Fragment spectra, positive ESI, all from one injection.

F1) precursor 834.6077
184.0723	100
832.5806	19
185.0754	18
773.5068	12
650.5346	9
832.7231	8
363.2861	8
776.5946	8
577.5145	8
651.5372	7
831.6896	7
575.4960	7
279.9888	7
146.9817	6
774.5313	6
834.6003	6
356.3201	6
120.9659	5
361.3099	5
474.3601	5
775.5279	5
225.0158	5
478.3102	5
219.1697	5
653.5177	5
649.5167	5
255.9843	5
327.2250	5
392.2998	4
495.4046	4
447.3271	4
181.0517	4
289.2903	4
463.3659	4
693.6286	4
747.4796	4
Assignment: Tentatively the lipid PC 40:6 (C48H84NO8P, [M+H]+). A better scan would help confirm this. (p = 0.67). Elutes at 545 s.
Assigned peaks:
- 289.2903: C21H37+
- 361.3099: C24H41O2+
- 363.2861: C23H39O3+
- 478.3102: C27H45NO4P+
- 495.4046: C30H55O5+
- 651.5372: C43H71O4+
- 775.5279: C45H76O8P+ (C3H9N lost)
- 834.6003: precursor

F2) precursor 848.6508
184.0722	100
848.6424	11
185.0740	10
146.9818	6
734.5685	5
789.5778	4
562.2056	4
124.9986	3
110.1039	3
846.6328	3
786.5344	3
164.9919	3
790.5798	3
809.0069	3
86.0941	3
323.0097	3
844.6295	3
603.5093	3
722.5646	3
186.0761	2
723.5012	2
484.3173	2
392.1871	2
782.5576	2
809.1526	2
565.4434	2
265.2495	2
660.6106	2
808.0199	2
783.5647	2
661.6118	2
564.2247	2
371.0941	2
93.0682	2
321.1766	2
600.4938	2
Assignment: Probably PC O-42:6, C50H90NO7P, as [M+H]+. (p = 0.74). Elutes at 556 s.

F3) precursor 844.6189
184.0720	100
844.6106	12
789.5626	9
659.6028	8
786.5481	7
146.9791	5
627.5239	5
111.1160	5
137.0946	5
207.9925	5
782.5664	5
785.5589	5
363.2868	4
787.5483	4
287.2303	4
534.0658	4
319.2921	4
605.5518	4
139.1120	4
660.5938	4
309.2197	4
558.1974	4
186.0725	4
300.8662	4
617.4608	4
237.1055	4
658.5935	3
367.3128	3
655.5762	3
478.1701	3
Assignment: Tentatively the lipid PC 42:6 (C50H88NO8P, [M+H-H2O]+). A better scan would help confirm this. (p = 0.68). Elutes at 554 s.
Assigned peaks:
- 111.1160: C8H15+
- 137.0946: C9H13O+
- 363.2868: C23H39O3+
- 605.5518: C39H73O4+
- 786.5481: C46H77NO7P+ (C4H10 lost)
- 844.6106: precursor

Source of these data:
Sample origin: Homo sapiens
Mass spectrometer: maXis
Preparation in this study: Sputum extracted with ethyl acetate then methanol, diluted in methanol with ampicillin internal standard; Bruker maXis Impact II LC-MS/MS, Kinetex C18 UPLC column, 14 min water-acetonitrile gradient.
Extract: ethyl acetate and methanol
Material: sputum
Clinical group: cystic fibrosis
Method: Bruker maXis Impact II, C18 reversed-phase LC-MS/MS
Dataset: Longitudinal CF Sputum Samples
Tags: Cystic Fibrosis
